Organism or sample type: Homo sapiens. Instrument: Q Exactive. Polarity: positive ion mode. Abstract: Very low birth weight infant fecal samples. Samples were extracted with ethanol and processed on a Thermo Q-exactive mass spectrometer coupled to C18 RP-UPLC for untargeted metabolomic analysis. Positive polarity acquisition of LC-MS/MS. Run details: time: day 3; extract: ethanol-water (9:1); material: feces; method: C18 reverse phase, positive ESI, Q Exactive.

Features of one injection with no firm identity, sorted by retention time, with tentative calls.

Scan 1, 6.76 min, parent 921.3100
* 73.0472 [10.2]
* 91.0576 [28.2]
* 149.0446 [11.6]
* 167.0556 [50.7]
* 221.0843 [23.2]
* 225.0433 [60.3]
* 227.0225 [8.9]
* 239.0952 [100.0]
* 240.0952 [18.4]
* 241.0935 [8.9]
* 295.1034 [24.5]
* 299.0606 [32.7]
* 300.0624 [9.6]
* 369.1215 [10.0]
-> Reads as siloxane background ion.

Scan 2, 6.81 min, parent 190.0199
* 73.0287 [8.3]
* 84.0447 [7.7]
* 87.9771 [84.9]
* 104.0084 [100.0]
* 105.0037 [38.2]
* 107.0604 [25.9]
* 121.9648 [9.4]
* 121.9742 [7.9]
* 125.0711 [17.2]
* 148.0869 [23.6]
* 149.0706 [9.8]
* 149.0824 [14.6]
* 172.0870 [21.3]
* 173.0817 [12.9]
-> No confident match or formula.

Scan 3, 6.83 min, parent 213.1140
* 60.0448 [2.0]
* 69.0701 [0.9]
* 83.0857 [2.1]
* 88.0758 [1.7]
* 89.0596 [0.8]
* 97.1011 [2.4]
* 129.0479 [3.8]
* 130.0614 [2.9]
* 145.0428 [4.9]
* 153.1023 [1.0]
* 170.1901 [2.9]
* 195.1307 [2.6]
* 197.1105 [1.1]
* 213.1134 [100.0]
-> Low-mass fragments fit 97.1011 C7H13+, 83.0857 C6H11+, 69.0701 C5H9+.

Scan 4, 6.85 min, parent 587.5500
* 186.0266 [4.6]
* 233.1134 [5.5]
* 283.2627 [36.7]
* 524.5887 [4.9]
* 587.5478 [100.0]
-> Reads as inorganic or metal-containing ion. A better scan would help confirm this.

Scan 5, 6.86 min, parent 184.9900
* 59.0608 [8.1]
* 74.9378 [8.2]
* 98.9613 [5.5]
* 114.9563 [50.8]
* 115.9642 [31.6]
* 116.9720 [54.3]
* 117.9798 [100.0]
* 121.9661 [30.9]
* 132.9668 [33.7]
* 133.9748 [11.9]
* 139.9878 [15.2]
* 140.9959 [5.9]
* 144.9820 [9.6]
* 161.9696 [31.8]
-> Reads as inorganic or metal-containing ion.

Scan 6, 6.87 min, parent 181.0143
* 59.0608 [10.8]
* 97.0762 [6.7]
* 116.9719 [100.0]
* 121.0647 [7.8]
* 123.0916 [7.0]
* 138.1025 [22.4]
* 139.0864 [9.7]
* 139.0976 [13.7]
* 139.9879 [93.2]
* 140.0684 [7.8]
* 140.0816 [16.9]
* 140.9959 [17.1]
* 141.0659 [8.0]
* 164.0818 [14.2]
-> Probably not a sample metabolite as such: nickel adduct ion, NiC6H9N3+.

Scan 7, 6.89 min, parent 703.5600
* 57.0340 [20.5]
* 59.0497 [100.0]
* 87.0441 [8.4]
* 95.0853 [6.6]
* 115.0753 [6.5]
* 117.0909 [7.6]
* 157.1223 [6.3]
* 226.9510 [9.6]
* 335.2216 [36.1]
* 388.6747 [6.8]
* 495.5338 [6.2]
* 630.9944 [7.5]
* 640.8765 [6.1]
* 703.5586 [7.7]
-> Best ion formula, uncertain: C45H76NaO4+. A better scan would help confirm this.
Peaks: m/z 57.0340 C3H5O+; m/z 59.0497 C3H7O+; m/z 87.0441 C4H7O2+; m/z 95.0853 C7H11+; m/z 115.0753 C6H11O2+; m/z 117.0909 C6H13O2+; m/z 157.1223 C9H17O2+; m/z 703.5586 C45H76NaO4+ precursor

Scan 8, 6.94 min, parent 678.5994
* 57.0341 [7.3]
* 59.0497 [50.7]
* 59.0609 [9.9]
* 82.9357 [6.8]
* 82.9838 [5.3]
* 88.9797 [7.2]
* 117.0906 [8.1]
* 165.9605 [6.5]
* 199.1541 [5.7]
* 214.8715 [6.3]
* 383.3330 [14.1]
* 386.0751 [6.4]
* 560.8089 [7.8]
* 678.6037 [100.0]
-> Low-mass fragments fit 59.0609 C2H7N2+, 59.0497 C3H7O+, 57.0341 C3H5O+.

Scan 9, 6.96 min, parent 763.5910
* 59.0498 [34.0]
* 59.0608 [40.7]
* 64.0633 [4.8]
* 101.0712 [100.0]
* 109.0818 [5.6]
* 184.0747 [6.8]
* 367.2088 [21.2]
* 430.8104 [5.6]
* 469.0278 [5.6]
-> Low-mass fragments fit 101.0712 C4H9N2O+, 59.0608 C2H7N2+, 59.0498 C3H7O+.

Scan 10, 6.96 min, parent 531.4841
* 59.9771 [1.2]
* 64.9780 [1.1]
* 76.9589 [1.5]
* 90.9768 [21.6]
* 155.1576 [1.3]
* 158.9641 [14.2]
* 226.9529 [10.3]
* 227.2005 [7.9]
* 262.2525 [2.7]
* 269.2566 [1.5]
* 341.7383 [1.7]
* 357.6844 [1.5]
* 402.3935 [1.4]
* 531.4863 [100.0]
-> The ion is C32H64N2NaO2+. This ion alone may not settle the call.

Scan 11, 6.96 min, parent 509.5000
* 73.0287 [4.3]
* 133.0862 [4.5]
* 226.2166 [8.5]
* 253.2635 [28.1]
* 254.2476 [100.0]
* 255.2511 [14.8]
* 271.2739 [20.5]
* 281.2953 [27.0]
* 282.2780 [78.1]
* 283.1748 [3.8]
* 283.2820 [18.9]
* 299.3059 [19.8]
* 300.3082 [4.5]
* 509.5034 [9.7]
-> [M+H]+ of C32H64N2O2; probably N-[2-(tetradecanoylamino)ethyl]hexadecanamide, CCCCCCCCCCCCCCCC(=O)NCCNC(=O)CCCCCCCCCCCCC or a near isomer.
Peaks: m/z 73.0287 C3H5O2+; m/z 226.2166 C14H28NO+; m/z 253.2635 C16H33N2+; m/z 254.2476 C16H32NO+; m/z 271.2739 C16H35N2O+; m/z 281.2953 C18H37N2+; m/z 282.2780 C18H36NO+; m/z 299.3059 C18H39N2O+; m/z 509.5034 C32H65N2O2+ precursor
Possible structures for C32H64N2O2 [M+H]+ (probability): N-[2-(tetradecanoylamino)ethyl]hexadecanamide, CCCCCCCCCCCCCCCC(=O)NCCNC(=O)CCCCCCCCCCCCC: 0.78; not listed: 0.22

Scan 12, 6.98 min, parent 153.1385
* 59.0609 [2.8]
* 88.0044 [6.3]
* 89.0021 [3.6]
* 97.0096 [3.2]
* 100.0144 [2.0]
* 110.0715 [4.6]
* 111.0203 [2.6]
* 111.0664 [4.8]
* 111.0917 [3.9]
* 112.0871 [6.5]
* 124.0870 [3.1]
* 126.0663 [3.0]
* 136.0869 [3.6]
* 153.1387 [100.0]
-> Best ion formula, uncertain: C9H17N2+. A better scan would help confirm this.

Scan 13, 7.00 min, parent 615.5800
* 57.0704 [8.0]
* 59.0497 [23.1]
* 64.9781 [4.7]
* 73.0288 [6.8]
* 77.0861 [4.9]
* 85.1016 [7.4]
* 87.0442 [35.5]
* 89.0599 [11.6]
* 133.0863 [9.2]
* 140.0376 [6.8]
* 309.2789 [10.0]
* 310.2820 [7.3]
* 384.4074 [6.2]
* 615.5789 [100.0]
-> Reads as inorganic or metal-containing ion. A better scan would help confirm this.

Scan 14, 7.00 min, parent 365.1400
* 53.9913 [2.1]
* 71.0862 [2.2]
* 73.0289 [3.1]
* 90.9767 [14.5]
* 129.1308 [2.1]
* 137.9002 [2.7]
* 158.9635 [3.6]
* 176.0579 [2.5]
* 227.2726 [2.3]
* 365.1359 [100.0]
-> Low-mass fragments fit 73.0289 C3H5O2+, 71.0862 C5H11+.

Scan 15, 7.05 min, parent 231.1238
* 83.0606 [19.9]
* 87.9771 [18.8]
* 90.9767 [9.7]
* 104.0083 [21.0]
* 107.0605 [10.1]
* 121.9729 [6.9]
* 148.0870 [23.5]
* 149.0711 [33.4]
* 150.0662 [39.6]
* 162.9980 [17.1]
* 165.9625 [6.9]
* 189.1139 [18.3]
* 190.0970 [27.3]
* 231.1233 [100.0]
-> Best ion formula, uncertain: C12H15N4O+. This spectrum alone may not be enough to confirm it.
Peaks: m/z 83.0606 C4H7N2+; m/z 107.0605 C6H7N2+; m/z 148.0870 C8H10N3+; m/z 149.0711 C8H9N2O+; m/z 150.0662 C7H8N3O+; m/z 189.1139 C10H13N4+; m/z 190.0970 C10H12N3O+; m/z 231.1233 C12H15N4O+ precursor
